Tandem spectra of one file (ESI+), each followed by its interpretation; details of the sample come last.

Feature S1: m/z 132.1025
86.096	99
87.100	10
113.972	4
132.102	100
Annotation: [M+H]+ of C6H13NO2; a weak lead is Leucine, CC(C)CC(N)C(=O)O or something close to it. Likely class: Carboxylic acids and derivatives. tR 7.8 min.
Peak assignments: 86.096 C5H12N+ (loss of CH2O2); 132.102 precursor
Structure candidates for C6H13NO2 [M+H]+, most likely first: Leucine, CC(C)CC(N)C(=O)O, p=0.64; Isoleucine, CCC(C)C(N)C(=O)O, p=0.06; none of these, p=0.30

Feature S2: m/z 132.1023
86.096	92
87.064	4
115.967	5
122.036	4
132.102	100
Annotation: [M+H]+ of C6H13NO2; a weak lead is Leucine, CC(C)CC(N)C(=O)O or something close to it. Likely class: Carboxylic acids and derivatives. tR 7.7 min.
Peak assignments: 86.096 C5H12N+ (loss of CH2O2); 132.102 precursor
Structure candidates for C6H13NO2 [M+H]+, most likely first: Leucine, CC(C)CC(N)C(=O)O, p=0.63; Isoleucine, CCC(C)C(N)C(=O)O, p=0.06; none of these, p=0.31

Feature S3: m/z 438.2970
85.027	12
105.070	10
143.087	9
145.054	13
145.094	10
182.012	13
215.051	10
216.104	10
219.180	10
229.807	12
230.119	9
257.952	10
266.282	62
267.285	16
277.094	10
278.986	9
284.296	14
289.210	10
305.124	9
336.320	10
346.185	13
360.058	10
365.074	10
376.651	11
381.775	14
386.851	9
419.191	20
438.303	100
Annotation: The ion is C21H45NO6P+. This scan alone may not settle the call. tR 7.7 min.

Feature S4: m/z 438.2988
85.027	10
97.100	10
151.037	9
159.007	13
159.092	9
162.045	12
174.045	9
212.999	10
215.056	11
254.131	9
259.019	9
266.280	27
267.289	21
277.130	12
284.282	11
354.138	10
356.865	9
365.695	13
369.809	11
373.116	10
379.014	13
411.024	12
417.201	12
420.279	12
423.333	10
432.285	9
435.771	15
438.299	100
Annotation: The ion is C21H45NO6P+. This scan alone may not settle the call. tR 7.7 min.

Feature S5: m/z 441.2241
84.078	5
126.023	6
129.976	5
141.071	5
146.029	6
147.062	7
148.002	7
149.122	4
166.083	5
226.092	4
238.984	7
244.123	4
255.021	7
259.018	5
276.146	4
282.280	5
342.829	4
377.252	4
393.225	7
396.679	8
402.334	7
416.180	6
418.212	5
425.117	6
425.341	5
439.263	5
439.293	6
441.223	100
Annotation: Tentative composition C24H34NaO6+. This scan alone may not settle the call. tR 7.9 min.

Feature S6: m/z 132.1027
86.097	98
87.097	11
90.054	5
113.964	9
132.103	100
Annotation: [M+H]+ of C6H13NO2; a weak lead is Leucine, CC(C)CC(N)C(=O)O or something close to it. Likely class: Carboxylic acids and derivatives. tR 7.8 min.
Peak assignments: 86.097 C5H12N+ (loss of CH2O2); 90.054 C3H8NO2+ (loss of C3H6); 132.103 precursor
Structure candidates for C6H13NO2 [M+H]+, most likely first: Leucine, CC(C)CC(N)C(=O)O, p=0.61; Isoleucine, CCC(C)C(N)C(=O)O, p=0.07; none of these, p=0.32

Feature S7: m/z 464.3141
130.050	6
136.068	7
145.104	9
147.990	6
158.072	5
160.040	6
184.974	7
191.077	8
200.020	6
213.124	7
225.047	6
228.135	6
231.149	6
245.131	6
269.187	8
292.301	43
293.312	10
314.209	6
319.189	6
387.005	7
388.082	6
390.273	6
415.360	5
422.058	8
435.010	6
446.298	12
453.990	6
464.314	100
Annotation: The ion is C23H47NO6P+. This scan alone may not settle the call. tR 7.9 min.

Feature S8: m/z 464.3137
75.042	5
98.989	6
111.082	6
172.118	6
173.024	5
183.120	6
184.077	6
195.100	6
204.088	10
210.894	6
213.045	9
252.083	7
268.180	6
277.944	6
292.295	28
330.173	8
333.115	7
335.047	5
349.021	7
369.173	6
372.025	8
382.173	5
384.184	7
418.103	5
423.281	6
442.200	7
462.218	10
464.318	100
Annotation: The ion is C23H47NO6P+. This scan alone may not settle the call. tR 7.9 min.

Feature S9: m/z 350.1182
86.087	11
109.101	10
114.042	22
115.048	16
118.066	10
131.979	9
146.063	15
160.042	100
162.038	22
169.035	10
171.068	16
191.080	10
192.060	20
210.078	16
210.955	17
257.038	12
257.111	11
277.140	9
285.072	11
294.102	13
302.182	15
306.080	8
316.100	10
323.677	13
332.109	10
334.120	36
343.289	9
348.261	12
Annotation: [M+H]+ of C16H19N3O4S; a weak lead is Ampicillin, CC1(C)SC2C(NC(=O)C(N)c3ccccc3)C(=O)N2C1C(=O)O or something close to it. tR 7.8 min.
Peak assignments: 109.101 C8H13+; 118.066 C8H8N+; 146.063 C6H12NOS+; 160.042 C6H10NO2S+; 162.038 C9H8NS+; 191.080 C10H11N2O2+; 192.060 C9H10N3S+; 257.038 C13H9N2O2S+ (loss of C3H11NO2); 257.111 C15H17N2S+ (loss of CH3NO4); 285.072 C15H13N2O2S+ (loss of CH7NO2); 306.080 C15H16NO4S+ (loss of CH4N2); 332.109 C16H18N3O3S+ (loss of H2O)
Structure candidates for C16H19N3O4S [M+H]+, most likely first: Ampicillin, CC1(C)SC2C(NC(=O)C(N)c3ccccc3)C(=O)N2C1C(=O)O, p=0.57; none of these, p=0.43

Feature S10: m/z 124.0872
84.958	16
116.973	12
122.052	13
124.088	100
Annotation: Tentative composition C6H10N3+. tR 7.8 min.

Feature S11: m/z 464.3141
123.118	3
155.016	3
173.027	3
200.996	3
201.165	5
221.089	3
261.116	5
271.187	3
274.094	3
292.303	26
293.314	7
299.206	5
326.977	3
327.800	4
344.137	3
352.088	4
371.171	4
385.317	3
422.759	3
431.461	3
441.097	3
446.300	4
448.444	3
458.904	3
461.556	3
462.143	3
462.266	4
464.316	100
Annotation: The ion is C23H47NO6P+. This scan alone may not settle the call. tR 7.9 min.

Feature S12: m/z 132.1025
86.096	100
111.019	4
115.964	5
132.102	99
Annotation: [M+H]+ of C6H13NO2; a weak lead is Leucine, CC(C)CC(N)C(=O)O or something close to it. tR 7.8 min.
Peak assignments: 86.096 C5H12N+ (loss of CH2O2); 132.102 precursor
Structure candidates for C6H13NO2 [M+H]+, most likely first: Leucine, CC(C)CC(N)C(=O)O, p=0.64; Isoleucine, CCC(C)C(N)C(=O)O, p=0.06; none of these, p=0.30

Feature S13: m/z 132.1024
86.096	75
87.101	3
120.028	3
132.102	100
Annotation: [M+H]+ of C6H13NO2; a weak lead is Leucine, CC(C)CC(N)C(=O)O or something close to it. Likely class: Carboxylic acids and derivatives. This scan alone may not settle the call. tR 7.8 min.
Peak assignments: 86.096 C5H12N+ (loss of CH2O2); 132.102 precursor
Structure candidates for C6H13NO2 [M+H]+, most likely first: Leucine, CC(C)CC(N)C(=O)O, p=0.57; Isoleucine, CCC(C)C(N)C(=O)O, p=0.06; none of these, p=0.37

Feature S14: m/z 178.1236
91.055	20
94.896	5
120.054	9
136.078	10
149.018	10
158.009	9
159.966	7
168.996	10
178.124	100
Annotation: Tentative composition C11H16NO+. This scan alone may not settle the call. tR 7.7 min.

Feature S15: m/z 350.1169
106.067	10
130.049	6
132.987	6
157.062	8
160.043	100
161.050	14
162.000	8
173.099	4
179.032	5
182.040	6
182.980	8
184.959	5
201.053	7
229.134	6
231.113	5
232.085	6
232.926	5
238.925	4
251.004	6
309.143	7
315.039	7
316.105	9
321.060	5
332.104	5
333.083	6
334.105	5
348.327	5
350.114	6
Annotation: [M+H]+ of C16H19N3O4S; a weak lead is Ampicillin, CC1(C)SC2C(NC(=O)C(N)c3ccccc3)C(=O)N2C1C(=O)O or something close to it. tR 7.9 min.
Peak assignments: 130.049 C5H8NO3+; 157.062 C6H9N2O3+; 160.043 C6H10NO2S+; 229.134 C14H17N2O+; 231.113 C13H15N2O2+; 332.104 C16H18N3O3S+ (loss of H2O); 350.114 precursor
Structure candidates for C16H19N3O4S [M+H]+, most likely first: Ampicillin, CC1(C)SC2C(NC(=O)C(N)c3ccccc3)C(=O)N2C1C(=O)O, p=0.58; none of these, p=0.42

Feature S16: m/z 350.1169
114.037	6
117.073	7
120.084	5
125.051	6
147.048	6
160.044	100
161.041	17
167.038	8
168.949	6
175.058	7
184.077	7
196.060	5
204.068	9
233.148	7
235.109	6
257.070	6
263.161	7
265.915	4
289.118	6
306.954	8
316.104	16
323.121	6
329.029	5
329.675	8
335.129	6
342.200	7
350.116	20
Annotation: Tentative composition C16H20N3O4S+. tR 7.9 min.
Peak assignments: 114.037 C5H8NS+; 117.073 C6H13S+; 120.084 C5H14NS+; 147.048 C6H11O2S+; 160.044 C6H10NO2S+; 161.041 C10H9S+; 167.038 C5H11O4S+; 175.058 C11H11S+; 196.060 C9H10NO4+; 204.068 C8H14NO3S+; 235.109 C12H15N2O3+; 289.118 C15H17N2O4+ (loss of CH3NS); 350.116 precursor
Structure candidates for C16H19N3O4S [M+H]+, most likely first: Ampicillin, CC1(C)SC2C(NC(=O)C(N)c3ccccc3)C(=O)N2C1C(=O)O, p=0.25; CC1(C)SC(C2NC(=O)C(c3ccccc3)NC2=O)NC1C(=O)O, p=0.04; Penicillin T, CC1(C)SC2C(NC(=O)Cc3ccc(N)cc3)C(=O)N2C1C(=O)O, p=0.04; none of these, p=0.67

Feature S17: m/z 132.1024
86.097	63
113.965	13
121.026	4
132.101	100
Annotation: [M+H]+ of C6H13NO2; a weak lead is Leucine, CC(C)CC(N)C(=O)O or something close to it. Likely class: Carboxylic acids and derivatives. tR 7.8 min.
Peak assignments: 86.097 C5H12N+ (loss of CH2O2); 132.101 precursor
Structure candidates for C6H13NO2 [M+H]+, most likely first: Leucine, CC(C)CC(N)C(=O)O, p=0.59; Isoleucine, CCC(C)C(N)C(=O)O, p=0.06; none of these, p=0.35

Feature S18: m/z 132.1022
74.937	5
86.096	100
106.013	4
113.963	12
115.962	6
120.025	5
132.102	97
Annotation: [M+H]+ of C6H13NO2; a weak lead is Leucine, CC(C)CC(N)C(=O)O or something close to it. Likely class: Carboxylic acids and derivatives. This scan alone may not settle the call. tR 7.8 min.
Peak assignments: 86.096 C5H12N+ (loss of CH2O2); 132.102 precursor
Structure candidates for C6H13NO2 [M+H]+, most likely first: Leucine, CC(C)CC(N)C(=O)O, p=0.57; Isoleucine, CCC(C)C(N)C(=O)O, p=0.06; none of these, p=0.37

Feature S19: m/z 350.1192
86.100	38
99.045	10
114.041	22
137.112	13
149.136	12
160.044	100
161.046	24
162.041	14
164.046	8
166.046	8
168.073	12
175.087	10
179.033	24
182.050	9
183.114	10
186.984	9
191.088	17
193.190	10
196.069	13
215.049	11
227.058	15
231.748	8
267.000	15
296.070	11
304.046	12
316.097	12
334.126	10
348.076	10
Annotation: [M+H]+ of C16H19N3O4S; a weak lead is Ampicillin, CC1(C)SC2C(NC(=O)C(N)c3ccccc3)C(=O)N2C1C(=O)O or something close to it. tR 7.8 min.
Peak assignments: 99.045 C5H7O2+; 160.044 C6H10NO2S+; 164.046 C7H6N3O2+; 175.087 C10H11N2O+; 179.033 C9H7O4+; 183.114 C9H15N2O2+; 191.088 C12H15S+; 215.049 C8H11N2O3S+; 296.070 C12H14N3O4S+ (loss of C4H6)

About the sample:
Source: Mus musculus
MS platform: maXis
Preparation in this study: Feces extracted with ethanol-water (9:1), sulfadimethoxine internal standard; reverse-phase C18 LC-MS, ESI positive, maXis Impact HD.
Material: feces
Health: NASH, obesity, HCC,CD8KO, ABX
Extract: ethanol-water (9:1)
Treatment: high-fat diet
Genotype: Cd8a knockout
Antibiotics: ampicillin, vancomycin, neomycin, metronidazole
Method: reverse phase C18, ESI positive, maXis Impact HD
Strain: C57Bl/6
Time: 11 months
Title: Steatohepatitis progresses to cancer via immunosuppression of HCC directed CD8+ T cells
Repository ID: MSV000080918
